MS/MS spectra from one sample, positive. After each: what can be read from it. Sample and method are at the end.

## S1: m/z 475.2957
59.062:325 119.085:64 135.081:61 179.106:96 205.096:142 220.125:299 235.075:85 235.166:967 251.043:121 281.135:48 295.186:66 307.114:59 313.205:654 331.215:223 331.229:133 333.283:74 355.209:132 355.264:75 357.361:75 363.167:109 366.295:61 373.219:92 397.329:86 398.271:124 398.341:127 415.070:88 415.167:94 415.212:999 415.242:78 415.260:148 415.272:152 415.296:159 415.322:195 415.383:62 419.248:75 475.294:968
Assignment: Neutral losses: C2H4O2 to 415.272. Low-mass fragments fit 135.081 C9H11O+. Observed at 144 s.

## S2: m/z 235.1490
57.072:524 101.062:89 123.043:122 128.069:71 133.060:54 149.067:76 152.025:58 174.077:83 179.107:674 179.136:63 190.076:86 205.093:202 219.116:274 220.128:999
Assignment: Ion formula probably C18H19+. A better scan would help confirm this. Observed at 143 s.

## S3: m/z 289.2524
57.072:18 59.064:13 119.088:17 121.031:30 121.101:47[C9H13+] 135.084:32 147.077:42 149.023:384 149.096:84[C10H13O+] 161.101:31 161.136:13 163.112:18[C11H15O+] 163.975:18 174.101:27 189.127:423[C13H17O+] 203.138:44 204.151:62[C14H20O+•] 205.095:32 205.155:20 205.170:19 219.172:20 289.252:999[C20H33O+ precursor]
Assignment: Ion formula probably C20H33O+. (p = 0.79). Observed at 146 s.

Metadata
Species: Mus musculus
Material: retinal tissue
Sex: female
Time: 1 year old
Method: QTOF positive mode
Study: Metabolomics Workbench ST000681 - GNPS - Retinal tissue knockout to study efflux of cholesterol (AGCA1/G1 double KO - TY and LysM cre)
